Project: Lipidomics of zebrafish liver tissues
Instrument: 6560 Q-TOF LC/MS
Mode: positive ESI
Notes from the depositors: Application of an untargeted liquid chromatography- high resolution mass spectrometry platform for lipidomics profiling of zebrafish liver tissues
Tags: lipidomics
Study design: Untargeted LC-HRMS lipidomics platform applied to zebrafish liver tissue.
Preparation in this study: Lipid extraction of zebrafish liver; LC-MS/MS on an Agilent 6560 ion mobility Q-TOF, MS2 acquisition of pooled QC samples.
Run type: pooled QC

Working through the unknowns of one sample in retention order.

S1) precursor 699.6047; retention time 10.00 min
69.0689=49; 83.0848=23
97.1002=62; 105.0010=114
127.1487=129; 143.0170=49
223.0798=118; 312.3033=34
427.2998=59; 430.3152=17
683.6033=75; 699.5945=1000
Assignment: Likely formula C42H82O5S ([M+H]+, ion C42H83O5S+). A better scan would help confirm this. Confidence 0.82.
Possible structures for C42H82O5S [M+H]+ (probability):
octadecyl 3-(3-octadecoxy-3-oxopropyl)sulfinylpropanoate, CCCCCCCCCCCCCCCCCCOC(=O)CCS(=O)CCC(=O)OCCCCCCCCCCCCCCCCCC, p=0.30
CC(C)CCCCCCCCCCCCCCCOC(=O)CC[S+]([O-])CCC(=O)OCCCCCCCCCCCCCCCC(C)C (in silico), p=0.03
not listed, p=0.67

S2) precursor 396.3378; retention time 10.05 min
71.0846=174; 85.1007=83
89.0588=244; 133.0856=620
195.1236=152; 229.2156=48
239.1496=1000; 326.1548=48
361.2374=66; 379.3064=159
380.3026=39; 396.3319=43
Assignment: Fragment formulas: 239.1496 C10H23O6+, 133.0856 C6H13O3+, 89.0588 C4H9O2+, 71.0846 C5H11+. Tentatively 2-[2-[2-[2-(2-decoxyethoxy)ethoxy]ethoxy]ethoxy]ethanol, CCCCCCCCCCOCCOCCOCCOCCOCCO or a related isomer (C20H42O6, [M+NH4]+). Likely class: Organooxygen compounds. Confidence 0.52.
Possible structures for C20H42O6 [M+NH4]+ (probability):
2-[2-[2-[2-(2-decoxyethoxy)ethoxy]ethoxy]ethoxy]ethanol, CCCCCCCCCCOCCOCCOCCOCCOCCO, p=0.34
CCCCC(C)CCCCOCCOCCOCCOCCOCCO, p=0.06
CCCCCC(CCC)COCCOCCOCCOCCOCCO, p=0.04
not listed, p=0.56

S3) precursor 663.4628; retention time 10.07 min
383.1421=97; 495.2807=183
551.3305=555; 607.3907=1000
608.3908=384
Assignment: Likely Tris(2,4-di-tert-butylphenyl)phosphate, CC(C)(C)c1ccc(OP(=O)(Oc2ccc(C(C)(C)C)cc2C(C)(C)C)Oc2ccc(C(C)(C)C)cc2C(C)(C)C)c(C(C)(C)C)c1 (C42H63O4P, [M+H]+). A better scan would help confirm this. Confidence 0.74.
Possible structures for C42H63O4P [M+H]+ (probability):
Tris(2,4-di-tert-butylphenyl)phosphate, CC(C)(C)c1ccc(OP(=O)(Oc2ccc(C(C)(C)C)cc2C(C)(C)C)Oc2ccc(C(C)(C)C)cc2C(C)(C)C)c(C(C)(C)C)c1, p=0.74
tris(3,5-ditert-butylphenyl) phosphate, CC(C)(C)c1cc(OP(=O)(Oc2cc(C(C)(C)C)cc(C(C)(C)C)c2)Oc2cc(C(C)(C)C)cc(C(C)(C)C)c2)cc(C(C)(C)C)c1, p=0.04
not listed, p=0.22

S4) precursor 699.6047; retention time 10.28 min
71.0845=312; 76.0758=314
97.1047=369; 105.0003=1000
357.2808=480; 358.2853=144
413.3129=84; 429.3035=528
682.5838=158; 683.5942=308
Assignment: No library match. Formula: undetermined. Fragments with one fitting formula: 76.0758 C3H10NO+, 71.0845 C5H11+.

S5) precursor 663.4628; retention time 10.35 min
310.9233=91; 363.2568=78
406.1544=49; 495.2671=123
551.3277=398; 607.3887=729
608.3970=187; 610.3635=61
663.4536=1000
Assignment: Likely Tris(2,4-di-tert-butylphenyl)phosphate, CC(C)(C)c1ccc(OP(=O)(Oc2ccc(C(C)(C)C)cc2C(C)(C)C)Oc2ccc(C(C)(C)C)cc2C(C)(C)C)c(C(C)(C)C)c1 (C42H63O4P, [M+H]+). Likely class: Organic phosphoric acids and derivatives. A better scan would help confirm this. Confidence 0.78.
Possible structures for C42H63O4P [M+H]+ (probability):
Tris(2,4-di-tert-butylphenyl)phosphate, CC(C)(C)c1ccc(OP(=O)(Oc2ccc(C(C)(C)C)cc2C(C)(C)C)Oc2ccc(C(C)(C)C)cc2C(C)(C)C)c(C(C)(C)C)c1, p=0.78
not listed, p=0.22

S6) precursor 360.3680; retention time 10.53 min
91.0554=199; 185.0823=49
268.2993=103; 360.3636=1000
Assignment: Best ion formula, uncertain: C25H46N+. A better scan would help confirm this.

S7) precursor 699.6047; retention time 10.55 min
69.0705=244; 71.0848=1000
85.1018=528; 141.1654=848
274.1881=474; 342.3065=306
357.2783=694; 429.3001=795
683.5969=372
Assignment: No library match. Formula: undetermined. Fragments with one fitting formula: 85.1018 C6H13+, 71.0848 C5H11+, 69.0705 C5H9+.

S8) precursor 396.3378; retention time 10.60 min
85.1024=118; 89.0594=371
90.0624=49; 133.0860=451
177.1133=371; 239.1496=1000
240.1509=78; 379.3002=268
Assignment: Assigned ions: 239.1496 C10H23O6+, 133.0860 C6H13O3+, 89.0594 C4H9O2+. Tentatively 2-[2-[2-[2-(2-decoxyethoxy)ethoxy]ethoxy]ethoxy]ethanol, CCCCCCCCCCOCCOCCOCCOCCOCCO or a related isomer (C20H42O6, [M+NH4]+). Likely class: Organooxygen compounds. Confidence 0.53.
Possible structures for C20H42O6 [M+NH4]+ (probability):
2-[2-[2-[2-(2-decoxyethoxy)ethoxy]ethoxy]ethoxy]ethanol, CCCCCCCCCCOCCOCCOCCOCCOCCO, p=0.34
CCCCC(C)CCCCOCCOCCOCCOCCOCCO, p=0.06
CCCCCC(CCC)COCCOCCOCCOCCOCCO, p=0.04
not listed, p=0.56

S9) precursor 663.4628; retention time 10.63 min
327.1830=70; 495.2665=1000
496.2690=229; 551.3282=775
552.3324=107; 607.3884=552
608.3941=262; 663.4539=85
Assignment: Fragments: 607.3884 C38H56O4P+, 551.3282 C34H48O4P+, 495.2665 C30H40O4P+. Likely Tris(2,4-di-tert-butylphenyl)phosphate, CC(C)(C)c1ccc(OP(=O)(Oc2ccc(C(C)(C)C)cc2C(C)(C)C)Oc2ccc(C(C)(C)C)cc2C(C)(C)C)c(C(C)(C)C)c1 or a close isomer (C42H63O4P, [M+H]+). Likely class: Organic phosphoric acids and derivatives. Confidence 0.81.
Possible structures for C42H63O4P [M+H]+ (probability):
Tris(2,4-di-tert-butylphenyl)phosphate, CC(C)(C)c1ccc(OP(=O)(Oc2ccc(C(C)(C)C)cc2C(C)(C)C)Oc2ccc(C(C)(C)C)cc2C(C)(C)C)c(C(C)(C)C)c1, p=0.43
not listed, p=0.57

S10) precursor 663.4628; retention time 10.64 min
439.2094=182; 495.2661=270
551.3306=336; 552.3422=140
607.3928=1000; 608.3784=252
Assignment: Likely Tris(2,4-di-tert-butylphenyl)phosphate, CC(C)(C)c1ccc(OP(=O)(Oc2ccc(C(C)(C)C)cc2C(C)(C)C)Oc2ccc(C(C)(C)C)cc2C(C)(C)C)c(C(C)(C)C)c1 or a close isomer (C42H63O4P, [M+H]+). Confidence 0.71.
Possible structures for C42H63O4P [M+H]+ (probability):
Tris(2,4-di-tert-butylphenyl)phosphate, CC(C)(C)c1ccc(OP(=O)(Oc2ccc(C(C)(C)C)cc2C(C)(C)C)Oc2ccc(C(C)(C)C)cc2C(C)(C)C)c(C(C)(C)C)c1, p=0.38
tris(3,5-ditert-butylphenyl) phosphate, CC(C)(C)c1cc(OP(=O)(Oc2cc(C(C)(C)C)cc(C(C)(C)C)c2)Oc2cc(C(C)(C)C)cc(C(C)(C)C)c2)cc(C(C)(C)C)c1, p=0.04
not listed, p=0.58

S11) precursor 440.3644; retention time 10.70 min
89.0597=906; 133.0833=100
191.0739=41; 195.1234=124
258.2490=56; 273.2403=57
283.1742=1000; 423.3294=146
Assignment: Peaks explained: 423.3294 C22H47O7+, 283.1742 C12H27O7+, 89.0597 C4H9O2+. Tentatively CCCCCCCCCCOCCOCCOCCOCCOCCOCCO or a related isomer (C22H46O7, [M+NH4]+). Likely class: Organooxygen compounds. Confidence 0.50.
Possible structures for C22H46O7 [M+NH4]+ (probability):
CCCCCCCCCCOCCOCCOCCOCCOCCOCCO, p=0.24
CCCCCCCCC(C)OCCOCCOCCOCCOCCOCCO (in silico), p=0.05
CCCCCC(CCC)COCCOCCOCCOCCOCCOCCO, p=0.05
not listed, p=0.66

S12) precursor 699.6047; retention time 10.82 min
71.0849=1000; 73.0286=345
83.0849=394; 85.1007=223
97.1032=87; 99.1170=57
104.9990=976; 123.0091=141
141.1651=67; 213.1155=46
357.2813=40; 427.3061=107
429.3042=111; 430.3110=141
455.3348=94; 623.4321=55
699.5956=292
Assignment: Peaks explained: 83.0849 C6H11+, 71.0849 C5H11+. Likely formula C42H82O5S ([M+H]+, ion C42H83O5S+). Likely class: Carboxylic acids and derivatives. Confidence 0.84.
Possible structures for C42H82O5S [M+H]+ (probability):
octadecyl 3-(3-octadecoxy-3-oxopropyl)sulfinylpropanoate, CCCCCCCCCCCCCCCCCCOC(=O)CCS(=O)CCC(=O)OCCCCCCCCCCCCCCCCCC, p=0.30
CC(C)CCCCCCCCCCCCCCCOC(=O)CC[S+]([O-])CCC(=O)OCCCCCCCCCCCCCCCC(C)C (in silico), p=0.03
not listed, p=0.67

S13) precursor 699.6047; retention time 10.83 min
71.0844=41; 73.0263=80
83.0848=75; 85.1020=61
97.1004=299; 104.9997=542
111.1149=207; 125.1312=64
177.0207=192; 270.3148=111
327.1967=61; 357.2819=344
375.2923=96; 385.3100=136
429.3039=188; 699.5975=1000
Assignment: Likely formula C42H82O5S ([M+H]+, ion C42H83O5S+). A better scan would help confirm this. Confidence 0.82.
Possible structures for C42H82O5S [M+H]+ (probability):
octadecyl 3-(3-octadecoxy-3-oxopropyl)sulfinylpropanoate, CCCCCCCCCCCCCCCCCCOC(=O)CCS(=O)CCC(=O)OCCCCCCCCCCCCCCCCCC, p=0.30
CC(C)CCCCCCCCCCCCCCCOC(=O)CC[S+]([O-])CCC(=O)OCCCCCCCCCCCCCCCC(C)C (in silico), p=0.03
not listed, p=0.67

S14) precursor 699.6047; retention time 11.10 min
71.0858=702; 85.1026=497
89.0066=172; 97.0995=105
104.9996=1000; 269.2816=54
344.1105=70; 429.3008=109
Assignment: Peaks explained: 104.9996 C3H5O2S+, 71.0858 C5H11+. Best ion formula, uncertain: C42H83O5S+. Confidence 0.59.
Possible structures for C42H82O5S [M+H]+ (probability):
octadecyl 3-(3-octadecoxy-3-oxopropyl)sulfinylpropanoate, CCCCCCCCCCCCCCCCCCOC(=O)CCS(=O)CCC(=O)OCCCCCCCCCCCCCCCCCC, p=0.09
CCCCCCCCCCCCCCCCCCOC(=O)CCSCCC(=O)OCCCCCCCCCCCCCCCCCCO (in silico), p=0.04
CC(C)CCCCCCCCCCCCCCCOC(=O)CC[S+]([O-])CCC(=O)OCCCCCCCCCCCCCCCC(C)C (in silico), p=0.04
not listed, p=0.83

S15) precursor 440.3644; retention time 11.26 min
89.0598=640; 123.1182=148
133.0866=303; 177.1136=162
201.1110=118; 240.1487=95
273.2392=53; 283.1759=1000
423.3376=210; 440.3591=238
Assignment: Assigned ions: 283.1759 C12H27O7+, 89.0598 C4H9O2+. Tentatively CCCCCCCCCCOCCOCCOCCOCCOCCOCCO or a related isomer (C22H46O7, [M+NH4]+). Likely class: Organooxygen compounds. Confidence 0.50.
Possible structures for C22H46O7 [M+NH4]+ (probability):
CCCCCCCCCCOCCOCCOCCOCCOCCOCCO, p=0.24
CCCCCCCCC(C)OCCOCCOCCOCCOCCOCCO (in silico), p=0.05
CCCCCC(CCC)COCCOCCOCCOCCOCCOCCO, p=0.05
not listed, p=0.66

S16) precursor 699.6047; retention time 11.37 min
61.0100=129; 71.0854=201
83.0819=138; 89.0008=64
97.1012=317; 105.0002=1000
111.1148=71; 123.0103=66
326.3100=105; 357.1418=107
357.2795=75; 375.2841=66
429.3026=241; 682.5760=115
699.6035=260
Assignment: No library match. Formula: undetermined. Fragments with one fitting formula: 97.1012 C7H13+, 71.0854 C5H11+.

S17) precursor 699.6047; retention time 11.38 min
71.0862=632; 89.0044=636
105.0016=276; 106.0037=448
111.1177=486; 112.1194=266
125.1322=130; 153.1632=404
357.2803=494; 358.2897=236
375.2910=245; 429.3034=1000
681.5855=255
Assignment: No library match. Formula: undetermined. Neutral losses: H2O to 681.5855. Fragments with one fitting formula: 153.1632 C11H21+, 111.1177 C8H15+, 71.0862 C5H11+.

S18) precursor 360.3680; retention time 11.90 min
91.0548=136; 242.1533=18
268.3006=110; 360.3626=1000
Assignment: Likely Cetalkonium, CCCCCCCCCCCCCCCC[N+](C)(C)Cc1ccccc1 or a close isomer (C25H46N, [M]+). Likely class: Benzene and substituted derivatives. A better scan would help confirm this. Confidence 0.89.
Possible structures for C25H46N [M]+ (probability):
Cetalkonium, CCCCCCCCCCCCCCCC[N+](C)(C)Cc1ccccc1, p=0.89
not listed, p=0.11

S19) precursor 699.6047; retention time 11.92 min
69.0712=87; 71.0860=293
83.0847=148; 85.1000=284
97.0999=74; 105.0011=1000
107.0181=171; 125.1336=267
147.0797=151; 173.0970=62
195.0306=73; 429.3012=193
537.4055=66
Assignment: Peaks explained: 429.3012 C24H45O4S+, 105.0011 C3H5O2S+, 85.1000 C6H13+, 71.0860 C5H11+. Best ion formula, uncertain: C42H83O5S+. Confidence 0.59.
Possible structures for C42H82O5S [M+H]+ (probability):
octadecyl 3-(3-octadecoxy-3-oxopropyl)sulfinylpropanoate, CCCCCCCCCCCCCCCCCCOC(=O)CCS(=O)CCC(=O)OCCCCCCCCCCCCCCCCCC, p=0.08
CCCCCCCCCCCCCCCCCCOC(=O)CCSCCC(=O)OCCCCCCCCCCCCCCCCCCO (in silico), p=0.04
CC(C)CCCCCCCCCCCCCCCOC(=O)CC[S+]([O-])CCC(=O)OCCCCCCCCCCCCCCCC(C)C (in silico), p=0.04
not listed, p=0.84

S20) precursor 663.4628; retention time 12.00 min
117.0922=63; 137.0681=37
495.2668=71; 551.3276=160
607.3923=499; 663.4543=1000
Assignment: Peaks explained: 607.3923 C38H56O4P+, 551.3276 C34H48O4P+, 495.2668 C30H40O4P+. Tentatively Tris(2,4-di-tert-butylphenyl)phosphate, CC(C)(C)c1ccc(OP(=O)(Oc2ccc(C(C)(C)C)cc2C(C)(C)C)Oc2ccc(C(C)(C)C)cc2C(C)(C)C)c(C(C)(C)C)c1 or a related isomer (C42H63O4P, [M+H]+). Likely class: Organic phosphoric acids and derivatives. Confidence 0.51.
Possible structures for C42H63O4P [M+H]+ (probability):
Tris(2,4-di-tert-butylphenyl)phosphate, CC(C)(C)c1ccc(OP(=O)(Oc2ccc(C(C)(C)C)cc2C(C)(C)C)Oc2ccc(C(C)(C)C)cc2C(C)(C)C)c(C(C)(C)C)c1, p=0.46
CC(C)(C)c1cc(OP(=O)(Oc2ccc(C(C)(C)C)cc2C(C)(C)C)Oc2ccc(C(C)(C)C)cc2C(C)(C)C)cc(C(C)(C)C)c1, p=0.03
not listed, p=0.51

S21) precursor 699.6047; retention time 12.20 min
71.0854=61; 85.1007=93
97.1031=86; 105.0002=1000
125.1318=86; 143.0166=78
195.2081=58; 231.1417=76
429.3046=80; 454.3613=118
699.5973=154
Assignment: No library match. Formula: undetermined. Fragments with one fitting formula: 125.1318 C9H17+, 85.1007 C6H13+, 71.0854 C5H11+.

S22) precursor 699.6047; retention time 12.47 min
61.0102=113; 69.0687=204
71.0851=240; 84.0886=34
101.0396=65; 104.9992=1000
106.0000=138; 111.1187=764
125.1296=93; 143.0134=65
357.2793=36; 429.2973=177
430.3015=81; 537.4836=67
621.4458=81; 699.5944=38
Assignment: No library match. Formula: undetermined. Fragments with one fitting formula: 71.0851 C5H11+, 69.0687 C5H9+.

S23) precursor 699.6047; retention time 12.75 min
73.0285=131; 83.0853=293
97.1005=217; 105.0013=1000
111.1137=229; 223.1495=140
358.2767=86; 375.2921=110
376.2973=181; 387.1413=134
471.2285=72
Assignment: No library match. Formula: undetermined. Fragments with one fitting formula: 97.1005 C7H13+, 83.0853 C6H11+, 73.0285 C3H5O2+.

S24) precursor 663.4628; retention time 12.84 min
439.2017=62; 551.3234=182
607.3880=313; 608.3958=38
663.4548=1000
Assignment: Peaks explained: 607.3880 C38H56O4P+, 439.2017 C26H32O4P+. Tentatively Tris(2,4-di-tert-butylphenyl)phosphate, CC(C)(C)c1ccc(OP(=O)(Oc2ccc(C(C)(C)C)cc2C(C)(C)C)Oc2ccc(C(C)(C)C)cc2C(C)(C)C)c(C(C)(C)C)c1 or a related isomer (C42H63O4P, [M+H]+). Likely class: Organic phosphoric acids and derivatives. Confidence 0.52.
Possible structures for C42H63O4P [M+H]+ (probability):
Tris(2,4-di-tert-butylphenyl)phosphate, CC(C)(C)c1ccc(OP(=O)(Oc2ccc(C(C)(C)C)cc2C(C)(C)C)Oc2ccc(C(C)(C)C)cc2C(C)(C)C)c(C(C)(C)C)c1, p=0.46
not listed, p=0.54
